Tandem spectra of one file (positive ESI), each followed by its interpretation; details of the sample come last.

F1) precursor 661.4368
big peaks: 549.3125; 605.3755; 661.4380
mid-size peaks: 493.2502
Neutral losses: C4H8 to 605.3755. Tentative formulas, best first: C42H62O4P+ (score 0.37, explains 100%). RT = 51.2 min

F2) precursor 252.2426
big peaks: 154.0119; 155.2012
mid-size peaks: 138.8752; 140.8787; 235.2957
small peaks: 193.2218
The ion is C15H30N3+. A better scan would help confirm this. Some main peaks are unassigned, so the spectrum may be mixed. RT = 52.3 min

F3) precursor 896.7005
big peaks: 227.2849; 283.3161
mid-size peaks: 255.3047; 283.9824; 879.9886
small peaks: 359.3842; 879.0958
Tentative composition C48H98NO13+. A better scan would help confirm this. Some main peaks are unassigned, so the spectrum may be mixed. RT = 50.4 min

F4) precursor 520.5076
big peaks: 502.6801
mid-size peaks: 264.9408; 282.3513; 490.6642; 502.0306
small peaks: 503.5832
The ion is C34H66NO2+. A better scan would help confirm this. Some main peaks are unassigned, so the spectrum may be mixed. RT = 50.3 min

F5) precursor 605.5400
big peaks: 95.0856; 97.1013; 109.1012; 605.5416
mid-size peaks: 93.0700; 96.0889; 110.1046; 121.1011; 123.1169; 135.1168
Tentative composition C39H71O4+. RT = 51.7 min

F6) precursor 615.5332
big peaks: 93.0699 [C7H9+]; 95.0856 [C7H11+]; 107.0854 [C8H11+]; 109.1011 [C8H13+]; 121.1010 [C9H13+]; 327.2888 [C20H39O3+]; 341.3045 [C21H41O3+]
mid-size peaks: 97.1012 [C7H13+]; 123.1167 [C9H15+]; 615.5309 [C40H71O4+ (precursor)]
Tentative composition C40H71O4+. Likely class: Glycerolipids. Confidence 0.87. RT = 51.9 min

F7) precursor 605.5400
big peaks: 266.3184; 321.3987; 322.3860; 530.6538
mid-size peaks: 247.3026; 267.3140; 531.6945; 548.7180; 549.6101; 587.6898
Tentative composition C39H71O4+. What was isolated is the M+2 isotope of that ion. RT = 50.4 min

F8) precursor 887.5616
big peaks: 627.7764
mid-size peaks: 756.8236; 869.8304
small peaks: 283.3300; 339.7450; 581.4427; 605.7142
Tentative composition C47H84O13P+. A better scan would help confirm this. Some main peaks are unassigned, so the spectrum may be mixed. RT = 50.3 min

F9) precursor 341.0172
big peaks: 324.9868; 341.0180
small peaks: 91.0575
Tentative formulas, best first: C14H14ClN2O2S2+ (score 0.27, explains 82%). RT = 51.2 min

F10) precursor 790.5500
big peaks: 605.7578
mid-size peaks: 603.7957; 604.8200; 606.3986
Tentative composition C42H79NO10P+. What was isolated is the M+2 isotope of that ion. RT = 52.1 min

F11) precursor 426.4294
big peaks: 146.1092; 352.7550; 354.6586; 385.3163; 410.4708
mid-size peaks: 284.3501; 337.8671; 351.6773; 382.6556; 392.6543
The ion is C27H56NO2+. A better scan would help confirm this. Some main peaks are unassigned, so the spectrum may be mixed. RT = 51.1 min

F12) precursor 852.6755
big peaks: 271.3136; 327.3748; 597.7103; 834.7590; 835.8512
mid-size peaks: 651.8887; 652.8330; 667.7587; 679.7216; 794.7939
The ion is C46H94NO12+. A better scan would help confirm this. Some main peaks are unassigned, so the spectrum may be mixed. RT = 51.3 min

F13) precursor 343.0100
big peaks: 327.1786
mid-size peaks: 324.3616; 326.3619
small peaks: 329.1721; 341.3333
Reads as inorganic or metal-containing ion. A better scan would help confirm this. Confidence 0.78. RT = 51.3 min

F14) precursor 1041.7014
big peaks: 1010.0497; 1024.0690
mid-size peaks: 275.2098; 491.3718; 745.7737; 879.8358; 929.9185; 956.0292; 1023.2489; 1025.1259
Tentative composition C52H101N2O18+. Another ion of the same compound would help confirm this. Some main peaks are unassigned, so the spectrum may be mixed. RT = 50.3 min

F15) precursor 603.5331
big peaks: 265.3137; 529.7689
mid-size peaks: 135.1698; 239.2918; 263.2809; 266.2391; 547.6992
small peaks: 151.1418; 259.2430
Tentative composition C39H71O4+. RT = 50.9 min

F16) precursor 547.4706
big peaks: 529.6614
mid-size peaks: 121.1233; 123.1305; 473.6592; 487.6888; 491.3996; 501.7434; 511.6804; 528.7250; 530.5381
The ion is C35H63O4+. A better scan would help confirm this. RT = 50.3 min

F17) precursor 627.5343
big peaks: 95.0856 [C7H11+]; 341.3046 [C21H41O3+]; 627.5338 [C41H71O4+ (precursor)]
mid-size peaks: 91.0543 [C7H7+]; 93.0699 [C7H9+]; 107.0855 [C8H11+]; 109.1011 [C8H13+]; 119.0855 [C9H11+]; 121.1011 [C9H13+]; 339.2893 [C21H39O3+]
Tentative composition C41H71O4+. RT = 51.3 min

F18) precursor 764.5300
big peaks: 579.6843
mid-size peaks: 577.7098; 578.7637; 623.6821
Tentative composition C40H77NO10P+. What was isolated is the M+2 isotope of that ion. RT = 51.8 min

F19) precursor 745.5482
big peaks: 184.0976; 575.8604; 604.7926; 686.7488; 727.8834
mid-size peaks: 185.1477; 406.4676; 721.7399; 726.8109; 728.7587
Tentative composition C40H78N2O8P+. A better scan would help confirm this. Some main peaks are unassigned, so the spectrum may be mixed. RT = 50.4 min

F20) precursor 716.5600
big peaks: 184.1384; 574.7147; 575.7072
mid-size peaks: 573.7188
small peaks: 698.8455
Tentative composition C40H79NO7P+. A better scan would help confirm this. Some main peaks are unassigned, so the spectrum may be mixed. RT = 52.1 min

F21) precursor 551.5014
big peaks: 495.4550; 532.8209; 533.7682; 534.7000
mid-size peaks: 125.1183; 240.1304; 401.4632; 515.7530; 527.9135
The ion is C35H67O4+. A better scan would help confirm this. RT = 52.2 min

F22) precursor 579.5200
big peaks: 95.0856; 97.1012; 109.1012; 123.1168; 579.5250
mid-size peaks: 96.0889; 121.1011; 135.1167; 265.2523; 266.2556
Fragments with one fitting formula: 135.1167 C10H15+, 123.1168 C9H15+, 121.1011 C9H13+, 109.1012 C8H13+, 97.1012 C7H13+, 95.0856 C7H11+. RT = 50.8 min

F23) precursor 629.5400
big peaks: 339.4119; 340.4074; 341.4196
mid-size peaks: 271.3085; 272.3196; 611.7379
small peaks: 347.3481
Tentative composition C41H71O4+. What was isolated is the M+2 isotope of that ion. RT = 50.5 min

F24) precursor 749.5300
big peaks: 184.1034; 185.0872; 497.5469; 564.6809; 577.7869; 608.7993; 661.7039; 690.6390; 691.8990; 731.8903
Tentative composition C40H78O10P+. Another ion of the same compound would help confirm this. Some main peaks are unassigned, so the spectrum may be mixed. RT = 50.9 min

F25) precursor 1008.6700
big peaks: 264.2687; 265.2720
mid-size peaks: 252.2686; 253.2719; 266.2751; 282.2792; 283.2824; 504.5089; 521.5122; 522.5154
Ion C52H96NO17+, likely [M+H-H2O]+ of C52H97NO18; structure open. What was isolated is the M+2 isotope of that ion. Confidence 0.72. RT = 50.4 min

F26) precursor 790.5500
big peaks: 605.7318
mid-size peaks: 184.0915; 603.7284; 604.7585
Tentative composition C42H79NO10P+. What was isolated is the M+2 isotope of that ion. RT = 51.1 min

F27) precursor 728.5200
big peaks: 146.9817 [C2H5NaO4P+]; 184.0732; 523.4716; 545.4536; 669.4456 [C35H67NaO8P+ (loss of C3H9N)]; 728.5195 [C38H76NNaO8P+ (precursor)]
Ion C38H76NNaO8P+, likely [M+Na]+ of C38H76NO8P; structure open. Likely class: Glycerophospholipids. Confidence 0.89. RT = 52.0 min

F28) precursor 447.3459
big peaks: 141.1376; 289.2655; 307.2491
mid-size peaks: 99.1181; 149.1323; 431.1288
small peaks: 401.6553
Tentative composition C28H47O4+. A better scan would help confirm this. Some main peaks are unassigned, so the spectrum may be mixed. RT = 50.6 min

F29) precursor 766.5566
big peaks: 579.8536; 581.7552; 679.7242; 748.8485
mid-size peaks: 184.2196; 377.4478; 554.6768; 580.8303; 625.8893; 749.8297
Tentative composition C40H81NO10P+. Some main peaks are unassigned, so the spectrum may be mixed. RT = 51.1 min

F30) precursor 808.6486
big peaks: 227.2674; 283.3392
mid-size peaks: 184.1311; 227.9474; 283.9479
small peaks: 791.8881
The ion is C44H90NO11+. A better scan would help confirm this. Some main peaks are unassigned, so the spectrum may be mixed. RT = 52.2 min

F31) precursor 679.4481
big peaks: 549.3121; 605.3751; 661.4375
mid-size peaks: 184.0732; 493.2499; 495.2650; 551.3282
Neutral losses: H2O to 661.4375. Tentative formulas, best first: C42H64O5P+ (score 0.17, explains 100%). RT = 51.3 min

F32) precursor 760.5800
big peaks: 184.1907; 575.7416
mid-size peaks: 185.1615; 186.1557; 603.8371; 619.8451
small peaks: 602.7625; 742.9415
Tentative composition C42H83NO8P+. A better scan would help confirm this. Some main peaks are unassigned, so the spectrum may be mixed. RT = 50.7 min

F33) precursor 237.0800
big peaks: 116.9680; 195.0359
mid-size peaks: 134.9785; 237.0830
Reads as calcium adduct ion (CaC8H21O3S+). Confidence 0.93. RT = 51.4 min

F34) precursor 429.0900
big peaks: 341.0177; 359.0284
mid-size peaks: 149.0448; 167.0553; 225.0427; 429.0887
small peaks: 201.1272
Reads as siloxane background ion. Confidence 0.95. RT = 51.2 min

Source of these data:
Sample origin: Homo sapiens
Mass spectrometer: LTQ Orbitrap Velos
Method: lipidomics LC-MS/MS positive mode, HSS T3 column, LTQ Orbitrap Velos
Time: 0 h
Treatment: mock infection
Material: primary human airway epithelial cells
Project: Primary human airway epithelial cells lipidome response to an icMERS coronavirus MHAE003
